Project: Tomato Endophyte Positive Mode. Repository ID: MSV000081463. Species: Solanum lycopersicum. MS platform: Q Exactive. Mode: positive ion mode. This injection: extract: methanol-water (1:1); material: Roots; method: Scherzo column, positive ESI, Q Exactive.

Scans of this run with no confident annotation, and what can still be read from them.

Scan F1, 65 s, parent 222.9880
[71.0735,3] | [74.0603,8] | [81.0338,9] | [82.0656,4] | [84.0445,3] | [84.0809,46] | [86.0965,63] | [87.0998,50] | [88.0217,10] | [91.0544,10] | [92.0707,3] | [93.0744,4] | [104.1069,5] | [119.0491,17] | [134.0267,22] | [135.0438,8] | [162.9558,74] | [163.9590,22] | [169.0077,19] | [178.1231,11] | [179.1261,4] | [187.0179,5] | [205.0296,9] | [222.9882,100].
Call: Formula: undetermined. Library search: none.

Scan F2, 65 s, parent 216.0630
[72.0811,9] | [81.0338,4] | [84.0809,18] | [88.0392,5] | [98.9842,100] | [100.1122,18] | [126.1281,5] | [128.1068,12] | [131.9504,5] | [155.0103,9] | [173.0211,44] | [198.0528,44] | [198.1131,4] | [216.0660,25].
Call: [M+H]+ of C5H14NO6P, probably glycerol-3-phosphoethanolamine, NCCOP(=O)(O)OCC(O)CO. (p = 0.87).
Chance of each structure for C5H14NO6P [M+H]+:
- glycerol-3-phosphoethanolamine, NCCOP(=O)(O)OCC(O)CO, p=0.87
- not listed, p=0.13
Peak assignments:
- 72.0811 = C4H10N+
- 81.0338 = C5H5O+
- 84.0809 = C5H10N+
- 88.0392 = C3H6NO2+
- 98.9842 = H4O4P+
- 155.0103 = C3H8O5P+
- 173.0211 = C3H10O6P+
- 198.0528 = C5H13NO5P+

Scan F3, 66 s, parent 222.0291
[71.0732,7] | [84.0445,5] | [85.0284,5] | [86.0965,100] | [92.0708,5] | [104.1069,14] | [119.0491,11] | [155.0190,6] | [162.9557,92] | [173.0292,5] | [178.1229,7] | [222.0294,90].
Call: [M+K]+ of C5H14NO4P, probably Phosphocholine, C[N+](C)(C)CCOP(=O)([O-])O. (p = 0.89).
Chance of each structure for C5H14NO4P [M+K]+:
- Phosphocholine, C[N+](C)(C)CCOP(=O)([O-])O, p=0.89
- not listed, p=0.11
Peak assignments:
- 84.0445 = C4H6NO+
- 86.0965 = C5H12N+
- 104.1069 = C5H14NO+ choline
- 162.9557 = C2H5KO4P+
- 222.0294 = C5H14KNO4P+ (precursor)

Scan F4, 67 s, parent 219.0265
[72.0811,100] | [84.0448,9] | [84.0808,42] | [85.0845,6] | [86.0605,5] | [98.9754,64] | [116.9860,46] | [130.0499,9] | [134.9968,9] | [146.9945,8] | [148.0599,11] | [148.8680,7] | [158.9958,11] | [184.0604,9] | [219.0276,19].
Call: Fragments with one fitting formula: 130.0499 C5H8NO3+, 86.0605 C4H8NO+, 84.0448 C4H6NO+. Formula: undetermined. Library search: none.

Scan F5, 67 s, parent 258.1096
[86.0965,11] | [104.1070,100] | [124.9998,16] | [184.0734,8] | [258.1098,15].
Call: Tentative formulas, best first: C8H21NO6P+ (score 0.59, explains 100%); C10H21KNO4+ (score 0.09, explains 100%). Assuming C8H21NO6P+: main product ions: 184.0734 C5H15NO4P+, 124.9998 C2H6O4P+, 104.1070 C5H14NO+, 86.0965 C5H12N+. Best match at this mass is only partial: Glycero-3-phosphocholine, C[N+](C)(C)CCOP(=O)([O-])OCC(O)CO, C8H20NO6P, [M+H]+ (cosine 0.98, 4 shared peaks).

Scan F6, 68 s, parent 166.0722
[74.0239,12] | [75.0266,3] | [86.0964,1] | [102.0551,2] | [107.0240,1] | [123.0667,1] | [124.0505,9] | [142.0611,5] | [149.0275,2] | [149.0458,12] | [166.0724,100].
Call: C6H8N5O+; most likely C6H7N5O as [M+H]+. No structure assigned.

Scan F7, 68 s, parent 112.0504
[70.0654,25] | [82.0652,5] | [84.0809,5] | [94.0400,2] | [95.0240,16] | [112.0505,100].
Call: C4H6N3O+; most likely C4H5N3O as [M+H]+. No structure assigned.

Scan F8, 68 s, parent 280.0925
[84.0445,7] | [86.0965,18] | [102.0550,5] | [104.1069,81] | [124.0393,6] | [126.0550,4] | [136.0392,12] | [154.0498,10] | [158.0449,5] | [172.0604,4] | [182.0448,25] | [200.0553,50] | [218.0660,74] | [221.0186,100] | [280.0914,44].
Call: C8H20NO6P, seen as [M+Na]+; assigned to Glycero-3-phosphocholine, C[N+](C)(C)CCOP(=O)([O-])OCC(O)CO. This scan alone may not settle the call. (p = 0.91).
Chance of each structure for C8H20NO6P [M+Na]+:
- Glycero-3-phosphocholine, C[N+](C)(C)CCOP(=O)([O-])OCC(O)CO, p=0.91
- not listed, p=0.09
Peak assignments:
- 84.0445 = C4H6NO+
- 86.0965 = C5H12N+
- 102.0550 = C4H8NO2+
- 104.1069 = C5H14NO+ choline
- 124.0393 = C6H6NO2+
- 126.0550 = C6H8NO2+
- 136.0392 = C7H6NO2+
- 154.0498 = C7H8NO3+
- 221.0186 = C5H11NaO6P+
- 280.0914 = C8H20NNaO6P+ (precursor)

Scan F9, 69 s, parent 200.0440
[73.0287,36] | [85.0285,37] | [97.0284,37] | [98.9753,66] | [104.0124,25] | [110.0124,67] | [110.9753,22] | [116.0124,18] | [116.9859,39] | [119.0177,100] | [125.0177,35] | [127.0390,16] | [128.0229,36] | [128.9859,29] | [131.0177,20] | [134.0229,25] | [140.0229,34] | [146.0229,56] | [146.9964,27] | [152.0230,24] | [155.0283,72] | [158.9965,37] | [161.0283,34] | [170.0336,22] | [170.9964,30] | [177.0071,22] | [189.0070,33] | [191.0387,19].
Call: Losses from the precursor: CH2O to 170.0336, C2H4O2 to 140.0229. Fragments with one fitting formula: 127.0390 C6H7O3+, 97.0284 C5H5O2+. Formula: undetermined. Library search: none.

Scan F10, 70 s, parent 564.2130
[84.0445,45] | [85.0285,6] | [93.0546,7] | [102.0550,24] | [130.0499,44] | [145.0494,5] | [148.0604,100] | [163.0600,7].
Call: Fragments with one fitting formula: 130.0499 C5H8NO3+, 102.0550 C4H8NO2+, 93.0546 C3H9O3+, 85.0285 C4H5O2+, 84.0445 C4H6NO+. Possible markers: 84.0445 (glutamate or glutamine fragment). Formula: undetermined. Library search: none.

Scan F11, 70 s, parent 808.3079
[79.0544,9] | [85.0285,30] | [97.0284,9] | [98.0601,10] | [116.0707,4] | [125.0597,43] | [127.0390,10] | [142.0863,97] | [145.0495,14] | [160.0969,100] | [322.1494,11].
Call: Best ion formula, uncertain: C31H54NO23+. (p = 0.59).
Peak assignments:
- 79.0544 = C6H7+
- 85.0285 = C4H5O2+
- 97.0284 = C5H5O2+
- 125.0597 = C7H9O2+
- 127.0390 = C6H7O3+
- 145.0495 = C6H9O4+
- 160.0969 = C7H14NO3+
- 322.1494 = C13H24NO8+

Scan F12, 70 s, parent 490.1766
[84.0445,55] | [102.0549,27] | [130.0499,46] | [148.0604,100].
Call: Probably not a sample metabolite as such: magnesium adduct ion, MgC17H30N4O11+. (p = 0.56)

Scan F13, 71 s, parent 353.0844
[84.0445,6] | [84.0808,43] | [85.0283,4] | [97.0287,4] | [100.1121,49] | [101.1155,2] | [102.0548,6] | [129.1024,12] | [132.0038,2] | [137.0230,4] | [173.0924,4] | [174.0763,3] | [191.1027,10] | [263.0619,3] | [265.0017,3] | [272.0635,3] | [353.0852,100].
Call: Fragments with one fitting formula: 173.0924 C7H13N2O3+, 129.1024 C6H13N2O+, 102.0548 C4H8NO2+, 100.1121 C6H14N+, 97.0287 C5H5O2+, 85.0283 C4H5O2+, 84.0808 C5H10N+, 84.0445 C4H6NO+. Possible markers: 84.0808 (lysine or pipecolate immonium). Formula: undetermined. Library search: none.

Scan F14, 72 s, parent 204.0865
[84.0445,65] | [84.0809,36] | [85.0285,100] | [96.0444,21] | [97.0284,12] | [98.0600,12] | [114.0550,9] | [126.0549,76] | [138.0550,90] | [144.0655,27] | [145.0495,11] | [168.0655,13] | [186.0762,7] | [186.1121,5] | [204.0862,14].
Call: [M+H-H2O]+ of C8H15NO6; best candidate, uncertain: N-acetylglucosamine, CC(=O)NC1C(O)OC(CO)C(O)C1O. (p = 0.56).
Chance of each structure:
- N-acetylglucosamine, CC(=O)NC1C(O)OC(CO)C(O)C1O as [M+H-H2O]+, p=0.56
- N-Acetyl-glucopyranosylamine, CC(=O)NC1OC(CO)C(O)C(O)C1O as [M+H-H2O]+, p=0.09
- CC1=NC2C(O1)OC(CO)C(O)C2O as [M+H]+, p=0.03
- not listed, p=0.32
Peak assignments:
- 84.0445 = C4H6NO+
- 84.0809 = C5H10N+
- 85.0285 = C4H5O2+
- 96.0444 = C5H6NO+
- 97.0284 = C5H5O2+
- 98.0600 = C5H8NO+
- 114.0550 = C5H8NO2+
- 126.0549 = C6H8NO2+
- 138.0550 = C7H8NO2+
- 144.0655 = C6H10NO3+
- 145.0495 = C6H9O4+
- 168.0655 = C8H10NO3+
- 186.0762 = C8H12NO4+
- 204.0862 = C8H14NO5+ (precursor)

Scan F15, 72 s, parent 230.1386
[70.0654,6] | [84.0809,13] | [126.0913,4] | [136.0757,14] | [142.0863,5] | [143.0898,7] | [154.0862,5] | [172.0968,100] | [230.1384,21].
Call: C11H20NO4+; most likely C11H19NO4 as [M+H]+. No structure assigned. (p = 0.86).
Peak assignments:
- 70.0654 = C4H8N+
- 84.0809 = C5H10N+
- 126.0913 = C7H12NO+
- 136.0757 = C8H10NO+
- 142.0863 = C7H12NO2+
- 154.0862 = C8H12NO2+
- 172.0968 = C8H14NO3+
- 230.1384 = C11H20NO4+ (precursor)

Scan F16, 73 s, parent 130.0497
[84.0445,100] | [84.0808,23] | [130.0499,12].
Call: C5H8NO3+; most likely C5H7NO3 as [M+H]+. No structure assigned. (p = 0.76).
Chance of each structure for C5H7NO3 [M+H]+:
- 4-Oxoproline, O=C1CNC(C(=O)O)C1, p=0.06
- Pyroglutamic acid, O=C1CCC(C(=O)O)N1, p=0.04
- not listed, p=0.90
Peak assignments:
- 84.0445 = C4H6NO+
- 130.0499 = C5H8NO3+ (precursor)

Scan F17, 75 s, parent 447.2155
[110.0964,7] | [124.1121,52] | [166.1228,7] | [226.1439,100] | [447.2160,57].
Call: Tentative formulas, best first: C20H35N2O7S+ (score 0.73, explains 96%). Top candidate: [M+H]+ of C20H34N2O7S. Assuming C20H35N2O7S+: assigned ions: 226.1439 C12H20NO3+, 166.1228 C10H16NO+, 124.1121 C8H14N+, 110.0964 C7H12N+. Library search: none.

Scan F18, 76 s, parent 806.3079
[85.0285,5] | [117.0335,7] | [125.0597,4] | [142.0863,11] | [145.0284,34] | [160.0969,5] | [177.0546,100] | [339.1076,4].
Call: Best ion formula, uncertain: C35H52NO20+. (p = 0.77).
Peak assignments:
- 85.0285 = C4H5O2+
- 117.0335 = C8H5O+
- 125.0597 = C7H9O2+
- 142.0863 = C7H12NO2+
- 145.0284 = C9H5O2+
- 160.0969 = C7H14NO3+
- 177.0546 = C10H9O3+
- 339.1076 = C16H19O8+

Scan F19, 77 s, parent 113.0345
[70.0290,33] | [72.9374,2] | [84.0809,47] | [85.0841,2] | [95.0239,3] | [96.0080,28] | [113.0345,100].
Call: The ion is C4H5N2O2+. This scan alone may not settle the call. (p = 0.98).
Peak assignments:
- 70.0290 = C3H4NO+
- 95.0239 = C4H3N2O+
- 96.0080 = C4H2NO2+
- 113.0345 = C4H5N2O2+ (precursor)
